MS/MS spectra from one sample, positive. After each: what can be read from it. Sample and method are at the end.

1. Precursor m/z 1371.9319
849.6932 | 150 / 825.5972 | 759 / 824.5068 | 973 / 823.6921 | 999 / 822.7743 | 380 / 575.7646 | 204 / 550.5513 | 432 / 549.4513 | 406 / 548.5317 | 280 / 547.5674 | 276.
Ion formula probably C75H137O17P2+. Another ion of the same compound would help confirm this. Some main peaks are unassigned, so the spectrum may be mixed. Retention time: 24.2 min.

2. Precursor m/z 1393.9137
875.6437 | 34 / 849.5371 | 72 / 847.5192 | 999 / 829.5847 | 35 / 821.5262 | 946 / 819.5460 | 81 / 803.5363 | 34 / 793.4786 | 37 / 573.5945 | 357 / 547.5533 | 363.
Ion formula probably C75H136NaO17P2+. This scan alone may not settle the call. Some main peaks are unassigned, so the spectrum may be mixed. Retention time: 24.3 min.

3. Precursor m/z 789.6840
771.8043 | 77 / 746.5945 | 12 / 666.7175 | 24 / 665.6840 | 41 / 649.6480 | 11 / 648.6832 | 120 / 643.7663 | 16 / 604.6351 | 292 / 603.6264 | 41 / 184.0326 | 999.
Ion formula probably C45H94N2O6P+. Retention time: 24.1 min.

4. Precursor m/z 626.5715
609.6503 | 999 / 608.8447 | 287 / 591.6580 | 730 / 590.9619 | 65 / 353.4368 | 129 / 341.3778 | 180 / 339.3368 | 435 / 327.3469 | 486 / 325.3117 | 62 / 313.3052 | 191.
Ion formula probably C38H76NO5+. This scan alone may not settle the call. Some main peaks are unassigned, so the spectrum may be mixed. Retention time: 24.0 min.

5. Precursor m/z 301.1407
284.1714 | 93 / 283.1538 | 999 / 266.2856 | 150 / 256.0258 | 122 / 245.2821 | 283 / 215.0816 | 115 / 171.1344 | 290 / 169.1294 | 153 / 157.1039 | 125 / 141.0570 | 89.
The ion is C16H22NaO4+. Another ion of the same compound would help confirm this. Some main peaks are unassigned, so the spectrum may be mixed. Retention time: 24.2 min.

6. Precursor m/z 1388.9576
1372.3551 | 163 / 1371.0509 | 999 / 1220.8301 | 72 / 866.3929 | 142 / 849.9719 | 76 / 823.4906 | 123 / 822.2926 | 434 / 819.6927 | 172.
Ion formula probably C75H140NO17P2+. Another ion of the same compound would help confirm this. Retention time: 24.3 min.

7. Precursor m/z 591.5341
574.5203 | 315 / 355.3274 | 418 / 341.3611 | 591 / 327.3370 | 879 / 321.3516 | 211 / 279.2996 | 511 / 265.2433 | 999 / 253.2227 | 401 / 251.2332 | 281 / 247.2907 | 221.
Ion formula probably C38H71O4+. Some main peaks are unassigned, so the spectrum may be mixed. Retention time: 24.1 min.

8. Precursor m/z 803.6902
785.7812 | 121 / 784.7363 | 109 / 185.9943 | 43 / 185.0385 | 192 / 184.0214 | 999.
Ion formula probably C46H94N2O6P+. What was isolated is the M+2 isotope of that ion. Retention time: 24.1 min.

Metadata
Organism or sample type: Homo sapiens
MS platform: LTQ Orbitrap Velos
Method: positive ion mode lipidomics, LC-MS/MS
Material: cultured cells (lipid extract)
Strain: Huh7 cell line
Dose: 30 uM
Time: 72 h
Study: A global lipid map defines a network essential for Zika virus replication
Keywords: lipidomics, Zika virus
Repository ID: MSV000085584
